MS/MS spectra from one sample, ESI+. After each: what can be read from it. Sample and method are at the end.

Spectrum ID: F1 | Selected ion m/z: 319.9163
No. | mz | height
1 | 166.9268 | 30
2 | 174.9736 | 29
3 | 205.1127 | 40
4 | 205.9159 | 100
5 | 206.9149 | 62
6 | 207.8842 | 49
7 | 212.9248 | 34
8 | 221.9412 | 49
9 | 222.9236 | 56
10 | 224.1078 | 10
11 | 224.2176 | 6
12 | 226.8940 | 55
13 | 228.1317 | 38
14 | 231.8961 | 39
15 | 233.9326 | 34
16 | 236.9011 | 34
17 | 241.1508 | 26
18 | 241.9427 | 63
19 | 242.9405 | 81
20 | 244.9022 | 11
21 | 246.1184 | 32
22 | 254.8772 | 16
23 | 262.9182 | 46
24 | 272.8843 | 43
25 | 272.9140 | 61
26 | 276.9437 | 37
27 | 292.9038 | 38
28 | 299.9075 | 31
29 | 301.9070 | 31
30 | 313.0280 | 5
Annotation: Precursor loses H2O to 301.9070, HF to 299.9075, HCN to 292.9038, H3PO4 to 221.9412. No formula scored well. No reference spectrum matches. Eluted at 253 s.

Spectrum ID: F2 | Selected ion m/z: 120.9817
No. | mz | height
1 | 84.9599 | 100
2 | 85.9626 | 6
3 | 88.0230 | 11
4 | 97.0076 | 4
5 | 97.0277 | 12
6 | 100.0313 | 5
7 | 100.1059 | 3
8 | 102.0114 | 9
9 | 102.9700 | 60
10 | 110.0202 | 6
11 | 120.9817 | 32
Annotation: Reads as inorganic or metal-containing ion. This scan alone may not settle the call. Eluted at 238 s.

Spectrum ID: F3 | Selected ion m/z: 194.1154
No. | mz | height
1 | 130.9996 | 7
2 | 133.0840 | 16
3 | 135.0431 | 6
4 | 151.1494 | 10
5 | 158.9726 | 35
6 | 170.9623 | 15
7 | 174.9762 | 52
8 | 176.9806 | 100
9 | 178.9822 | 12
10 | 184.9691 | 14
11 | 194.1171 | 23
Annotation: Reads as inorganic or metal-containing ion. Eluted at 253 s.

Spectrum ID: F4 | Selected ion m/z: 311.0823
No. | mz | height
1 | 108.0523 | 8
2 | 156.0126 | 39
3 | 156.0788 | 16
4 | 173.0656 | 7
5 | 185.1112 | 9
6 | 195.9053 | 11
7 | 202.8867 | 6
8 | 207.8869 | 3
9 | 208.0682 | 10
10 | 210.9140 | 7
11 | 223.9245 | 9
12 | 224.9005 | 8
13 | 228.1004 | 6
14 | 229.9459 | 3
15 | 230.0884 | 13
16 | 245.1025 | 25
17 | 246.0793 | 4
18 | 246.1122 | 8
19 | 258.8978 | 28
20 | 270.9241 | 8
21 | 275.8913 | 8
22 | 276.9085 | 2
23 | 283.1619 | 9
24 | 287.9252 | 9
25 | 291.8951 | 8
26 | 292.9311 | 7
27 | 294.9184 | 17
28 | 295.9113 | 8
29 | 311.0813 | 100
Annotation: [M+H]+ of C12H14N4O4S; probably Sulfadimethoxine, COc1cc(NS(=O)(=O)c2ccc(N)cc2)nc(OC)n1 or a near isomer. Eluted at 209 s.

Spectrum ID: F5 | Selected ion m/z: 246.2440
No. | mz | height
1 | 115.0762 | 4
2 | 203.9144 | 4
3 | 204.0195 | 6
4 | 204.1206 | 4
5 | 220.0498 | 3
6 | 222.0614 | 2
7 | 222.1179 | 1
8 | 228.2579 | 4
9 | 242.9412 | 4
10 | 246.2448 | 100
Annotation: Ion formula probably C14H32NO2+. This scan alone may not settle the call. Eluted at 241 s.

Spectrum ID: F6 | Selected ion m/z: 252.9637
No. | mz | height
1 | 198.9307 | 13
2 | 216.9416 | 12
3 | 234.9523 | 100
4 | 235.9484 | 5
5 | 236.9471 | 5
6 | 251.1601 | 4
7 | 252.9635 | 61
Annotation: Reads as inorganic or metal-containing ion. Eluted at 232 s.

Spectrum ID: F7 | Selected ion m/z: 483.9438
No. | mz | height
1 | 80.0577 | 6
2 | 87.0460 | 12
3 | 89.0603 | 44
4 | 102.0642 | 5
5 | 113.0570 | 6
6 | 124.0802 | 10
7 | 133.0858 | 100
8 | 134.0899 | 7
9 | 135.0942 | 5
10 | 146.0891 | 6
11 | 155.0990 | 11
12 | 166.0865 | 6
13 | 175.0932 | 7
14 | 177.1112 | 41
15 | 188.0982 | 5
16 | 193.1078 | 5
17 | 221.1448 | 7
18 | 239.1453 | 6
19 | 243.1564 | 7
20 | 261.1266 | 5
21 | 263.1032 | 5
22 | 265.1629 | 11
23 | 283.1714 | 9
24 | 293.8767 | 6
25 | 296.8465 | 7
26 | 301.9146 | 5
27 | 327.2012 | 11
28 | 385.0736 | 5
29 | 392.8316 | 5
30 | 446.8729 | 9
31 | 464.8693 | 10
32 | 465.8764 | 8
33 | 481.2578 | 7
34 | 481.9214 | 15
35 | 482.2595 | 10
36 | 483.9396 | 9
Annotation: No formula scored well. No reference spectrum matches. Eluted at 226 s.

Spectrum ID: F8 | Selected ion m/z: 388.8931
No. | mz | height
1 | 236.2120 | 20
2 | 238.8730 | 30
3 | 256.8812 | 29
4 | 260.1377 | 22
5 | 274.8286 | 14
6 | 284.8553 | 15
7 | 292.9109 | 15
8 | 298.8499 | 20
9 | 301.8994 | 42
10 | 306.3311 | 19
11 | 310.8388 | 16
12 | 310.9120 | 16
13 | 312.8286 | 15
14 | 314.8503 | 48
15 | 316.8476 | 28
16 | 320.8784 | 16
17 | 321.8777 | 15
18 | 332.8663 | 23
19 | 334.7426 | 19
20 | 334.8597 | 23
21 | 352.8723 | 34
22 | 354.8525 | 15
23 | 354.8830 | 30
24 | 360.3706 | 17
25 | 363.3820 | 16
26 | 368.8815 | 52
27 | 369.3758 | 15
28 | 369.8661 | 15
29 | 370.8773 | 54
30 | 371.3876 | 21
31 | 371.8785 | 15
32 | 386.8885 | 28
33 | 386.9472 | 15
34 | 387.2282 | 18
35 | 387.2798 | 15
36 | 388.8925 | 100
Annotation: Precursor loses 2 H2O to 352.8723, 3 H2O to 334.8597. No formula scored well. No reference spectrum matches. Eluted at 244 s.

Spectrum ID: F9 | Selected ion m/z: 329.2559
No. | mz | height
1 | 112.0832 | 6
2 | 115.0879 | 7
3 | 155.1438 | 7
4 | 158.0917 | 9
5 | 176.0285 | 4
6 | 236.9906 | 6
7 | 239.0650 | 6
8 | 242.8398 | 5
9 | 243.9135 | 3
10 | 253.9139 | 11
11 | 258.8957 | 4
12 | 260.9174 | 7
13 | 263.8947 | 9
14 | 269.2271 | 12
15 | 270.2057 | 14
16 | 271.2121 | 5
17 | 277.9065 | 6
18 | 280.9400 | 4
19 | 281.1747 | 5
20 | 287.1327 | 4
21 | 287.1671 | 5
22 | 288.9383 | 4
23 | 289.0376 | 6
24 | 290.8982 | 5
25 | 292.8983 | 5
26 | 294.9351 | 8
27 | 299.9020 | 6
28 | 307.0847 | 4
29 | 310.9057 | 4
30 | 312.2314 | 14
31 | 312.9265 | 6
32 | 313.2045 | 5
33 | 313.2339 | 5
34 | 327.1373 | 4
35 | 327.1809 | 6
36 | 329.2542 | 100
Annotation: Precursor loses NH3 to 312.2314. No formula scored well. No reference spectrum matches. Eluted at 237 s.

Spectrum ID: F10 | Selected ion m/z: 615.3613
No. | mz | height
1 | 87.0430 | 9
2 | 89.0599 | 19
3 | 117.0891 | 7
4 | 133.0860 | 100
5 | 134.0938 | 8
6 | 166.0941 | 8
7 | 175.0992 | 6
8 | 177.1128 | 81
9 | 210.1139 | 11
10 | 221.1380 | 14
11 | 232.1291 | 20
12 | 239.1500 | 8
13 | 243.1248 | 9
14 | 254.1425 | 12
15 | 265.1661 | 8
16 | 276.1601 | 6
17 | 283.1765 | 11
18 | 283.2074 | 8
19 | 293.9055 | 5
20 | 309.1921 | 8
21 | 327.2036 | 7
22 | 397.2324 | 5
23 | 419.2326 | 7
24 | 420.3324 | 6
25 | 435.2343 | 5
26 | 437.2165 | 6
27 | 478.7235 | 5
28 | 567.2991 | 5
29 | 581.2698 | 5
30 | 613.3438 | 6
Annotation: No formula scored well. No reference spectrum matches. Eluted at 218 s.

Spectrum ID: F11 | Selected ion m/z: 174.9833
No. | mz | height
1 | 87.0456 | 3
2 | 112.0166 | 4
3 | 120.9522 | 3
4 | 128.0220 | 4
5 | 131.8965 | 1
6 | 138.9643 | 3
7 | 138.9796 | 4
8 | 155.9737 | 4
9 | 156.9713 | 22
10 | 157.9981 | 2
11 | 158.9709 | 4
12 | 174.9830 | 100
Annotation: Reads as inorganic or metal-containing ion. This scan alone may not settle the call. Eluted at 210 s.

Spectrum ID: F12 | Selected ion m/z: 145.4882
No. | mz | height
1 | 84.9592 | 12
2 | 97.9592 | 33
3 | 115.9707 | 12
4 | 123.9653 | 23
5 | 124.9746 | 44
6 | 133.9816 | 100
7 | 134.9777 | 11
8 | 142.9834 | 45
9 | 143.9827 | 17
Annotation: Reads as inorganic or metal-containing ion. Eluted at 216 s.

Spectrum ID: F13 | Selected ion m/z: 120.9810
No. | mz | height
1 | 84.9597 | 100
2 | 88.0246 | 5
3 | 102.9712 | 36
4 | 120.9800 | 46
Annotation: Reads as inorganic or metal-containing ion. This scan alone may not settle the call. Eluted at 215 s.

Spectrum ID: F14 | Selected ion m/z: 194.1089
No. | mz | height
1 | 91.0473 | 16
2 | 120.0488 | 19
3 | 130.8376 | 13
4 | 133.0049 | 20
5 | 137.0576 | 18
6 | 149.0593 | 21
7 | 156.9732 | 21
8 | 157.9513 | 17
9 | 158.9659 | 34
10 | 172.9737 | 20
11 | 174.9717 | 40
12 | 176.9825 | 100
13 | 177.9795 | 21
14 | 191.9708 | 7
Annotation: Reads as inorganic or metal-containing ion. This scan alone may not settle the call. Eluted at 252 s.

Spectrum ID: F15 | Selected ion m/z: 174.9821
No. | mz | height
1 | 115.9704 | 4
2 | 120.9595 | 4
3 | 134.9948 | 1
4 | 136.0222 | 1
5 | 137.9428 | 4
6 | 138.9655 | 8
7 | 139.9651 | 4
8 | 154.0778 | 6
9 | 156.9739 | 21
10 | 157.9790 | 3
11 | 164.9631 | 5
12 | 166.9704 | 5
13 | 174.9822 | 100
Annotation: Reads as inorganic or metal-containing ion. This scan alone may not settle the call. Eluted at 242 s.

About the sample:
Organism: Homo sapiens
Instrument: maXis
Run details: clinical group: healthy; material: facial skin swab; method: C18 reverse phase, ESI positive, maXis; extract: ethanol-water 1:1
Dataset: Shiseido skin samples
